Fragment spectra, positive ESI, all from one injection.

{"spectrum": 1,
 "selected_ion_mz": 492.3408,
 "peakList": {"492.3403": [66, "C25H51NO6P+ (precursor)"],"418.3046": 48,"355.3203": [96, "C22H43O3+"],"339.3429": 75,"338.3380": 320,"322.3270": 44,"321.3324": 133,"320.3301": [999, "C22H42N+"],"184.0749": [326, "C12H10NO+"],"177.1701": 41,"155.0130": 151,"140.0709": [156, "C7H10NO2+"],"136.0635": 45,"125.0038": 53,"109.1050": 74,"107.0881": 53,"95.0913": 68,"93.0738": 57}}
Call: Tentatively the lipid LPE O-20:2 (C25H50NO6P, [M+H]+). This scan alone may not settle the call. Estimated probability 0.55. RT = 7.5 min

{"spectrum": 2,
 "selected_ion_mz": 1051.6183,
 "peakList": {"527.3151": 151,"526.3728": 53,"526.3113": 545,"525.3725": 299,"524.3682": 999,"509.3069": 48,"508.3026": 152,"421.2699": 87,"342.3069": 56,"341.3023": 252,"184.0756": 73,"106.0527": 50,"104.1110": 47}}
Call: Tentative composition C48H97N2O18P2+. Much of the strong signal is not assigned to this ion. RT = 7.4 min

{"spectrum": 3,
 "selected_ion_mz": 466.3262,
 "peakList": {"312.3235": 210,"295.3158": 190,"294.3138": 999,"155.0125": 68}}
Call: Composition C23H49NO6P+; not identified further. This scan alone may not settle the call. RT = 7.4 min

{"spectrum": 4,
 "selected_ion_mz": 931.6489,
 "peakList": {"546.3436": 43,"482.3220": 99,"467.3311": 228,"466.3253": 999,"463.2701": 44,"448.3162": 51,"423.2836": [60, "C23H39N2O5+"],"367.3124": 54,"312.3229": 59,"294.3162": [112, "C20H40N+"],"155.0117": 92}}
Call: Tentative composition C46H97N2O12P2+. Estimated probability 0.80. RT = 7.4 min

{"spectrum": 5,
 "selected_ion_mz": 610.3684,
 "peakList": {"342.3076": 48,"341.3057": [236, "C21H41O3+"],"190.1048": 82,"184.0740": [83, "C5H15NO4P+"],"173.1008": 69,"172.0977": [999, "C8H14NO3+"],"155.0898": 72,"154.0868": [269, "C8H12NO2+"],"136.0822": 60,"112.0794": 181}}
Call: Likely formula C29H56NO10P ([M+H]+, ion C29H57NO10P+). Likely class: Glycerophospholipids. Estimated probability 0.96. RT = 7.4 min.
Ranked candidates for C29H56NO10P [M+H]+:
CCCCCCCCCCCCCCCCCC(=O)OCC(O)COP(=O)(O)OCC(NC(=O)CCCC)C(=O)O, p=0.24
CCCCCCCCCCCCCCCCCC(=O)OCC(O)COP(=O)(O)OCCNC(=O)CCCCC(=O)O (in silico), p=0.03
other, p=0.73

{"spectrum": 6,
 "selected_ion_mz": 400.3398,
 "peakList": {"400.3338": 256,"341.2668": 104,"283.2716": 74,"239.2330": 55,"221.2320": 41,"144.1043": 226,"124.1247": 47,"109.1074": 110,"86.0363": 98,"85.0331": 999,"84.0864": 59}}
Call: Composition C23H46NO4+; not identified further. This scan alone may not settle the call. Much of the strong signal is not assigned to this ion. RT = 7.4 min

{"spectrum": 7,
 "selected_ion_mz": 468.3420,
 "peakList": {"392.2942": [55, "C20H43NO4P+"],"313.3246": 86,"312.3244": 249,"296.3180": 60,"295.3189": 365,"294.3141": [999, "C20H40N+"],"155.0110": [85, "C3H8O5P+"]}}
Call: Tentatively the lipid LPE O-18:0 (C23H50NO6P, [M+H]+). This scan alone may not settle the call. Estimated probability 0.61. RT = 7.3 min

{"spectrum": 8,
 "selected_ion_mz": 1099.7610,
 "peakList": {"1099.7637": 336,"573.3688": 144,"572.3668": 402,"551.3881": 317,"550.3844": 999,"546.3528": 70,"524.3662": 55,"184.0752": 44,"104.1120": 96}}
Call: Composition C56H113N2O14P2+; not identified further. Another ion of the same compound would help confirm this. Much of the strong signal is not assigned to this ion. RT = 7.3 min

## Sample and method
Source: Mus musculus
Mass spectrometer: maXis 4G
Sample: extract: methanol-water (7:3); material: colon; treatment: taurocholic acid gavage
Study: Bile acids gavage experiment
Tags: bile acids, mice
